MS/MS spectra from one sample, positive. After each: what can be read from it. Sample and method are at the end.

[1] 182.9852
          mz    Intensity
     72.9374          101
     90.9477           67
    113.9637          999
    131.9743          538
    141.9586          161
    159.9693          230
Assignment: Likely inorganic or metal-containing ion. RT 267 s.

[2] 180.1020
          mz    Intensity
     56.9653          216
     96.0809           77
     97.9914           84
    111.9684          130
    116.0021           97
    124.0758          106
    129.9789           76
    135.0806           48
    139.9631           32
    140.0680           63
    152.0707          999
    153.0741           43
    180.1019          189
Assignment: Mass differences fit C2H4 to 152.0707. Composition C10H14NO2+; not identified further. This scan alone may not settle the call. RT 268 s.

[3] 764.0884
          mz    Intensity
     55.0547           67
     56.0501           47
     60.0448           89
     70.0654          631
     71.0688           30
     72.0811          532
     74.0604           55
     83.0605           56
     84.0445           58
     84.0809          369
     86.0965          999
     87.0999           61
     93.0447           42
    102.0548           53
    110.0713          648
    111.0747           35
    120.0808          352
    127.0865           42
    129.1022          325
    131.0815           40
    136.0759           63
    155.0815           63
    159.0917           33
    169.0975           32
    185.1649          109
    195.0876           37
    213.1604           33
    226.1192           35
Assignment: By mass alone: 110.0713 C5H8N3+, 86.0965 C5H12N+, 70.0654 C4H8N+. Often a marker: 110.0713 (histidine immonium), 86.0965 (leucine or isoleucine immonium), 70.0654 (proline immonium); isomers are possible. RT 268 s.

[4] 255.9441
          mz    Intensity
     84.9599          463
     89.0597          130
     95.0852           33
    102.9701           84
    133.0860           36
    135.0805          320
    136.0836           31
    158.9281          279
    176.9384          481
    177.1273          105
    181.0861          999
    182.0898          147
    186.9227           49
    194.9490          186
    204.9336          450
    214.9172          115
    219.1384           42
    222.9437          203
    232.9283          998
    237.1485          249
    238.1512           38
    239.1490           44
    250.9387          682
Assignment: Likely inorganic or metal-containing ion. This scan alone may not settle the call. RT 268 s.

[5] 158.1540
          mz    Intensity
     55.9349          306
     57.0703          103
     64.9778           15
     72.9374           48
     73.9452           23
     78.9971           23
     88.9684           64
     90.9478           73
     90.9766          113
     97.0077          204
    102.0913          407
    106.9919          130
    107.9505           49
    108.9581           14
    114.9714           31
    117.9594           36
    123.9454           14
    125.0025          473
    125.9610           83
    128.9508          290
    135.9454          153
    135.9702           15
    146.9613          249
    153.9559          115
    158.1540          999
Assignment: Mass differences fit C4H8 to 102.0913. C9H20NO+; most likely C9H19NO as [M+H]+. No structure assigned. Some main peaks are unassigned, so the spectrum may be mixed. RT 272 s.

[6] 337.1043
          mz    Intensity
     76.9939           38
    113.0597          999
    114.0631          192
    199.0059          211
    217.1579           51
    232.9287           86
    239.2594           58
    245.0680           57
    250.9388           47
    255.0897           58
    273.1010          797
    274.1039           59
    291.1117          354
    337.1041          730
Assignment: Ion formula probably C18H18NaO5+. RT 273 s.

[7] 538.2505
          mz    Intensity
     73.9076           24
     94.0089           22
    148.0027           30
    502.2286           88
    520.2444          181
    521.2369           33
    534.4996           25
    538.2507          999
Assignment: Mass differences fit 2 H2O to 502.2286. Ion formula probably C30H34F2N3O4+. This scan alone may not settle the call. RT 274 s.

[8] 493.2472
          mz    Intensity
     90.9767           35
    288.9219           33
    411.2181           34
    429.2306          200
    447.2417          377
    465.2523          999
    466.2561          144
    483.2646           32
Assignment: Mass differences fit CO to 465.2523, CH2O2 to 447.2417, CH2O2 + H2O to 429.2306. Candidate ion formulas, none certain: C32H33N2O3+ (67% of fragment height); C23H41O9S+ (72% of fragment height). Top candidate: [M+H]+ of C32H32N2O3. RT 275 s.
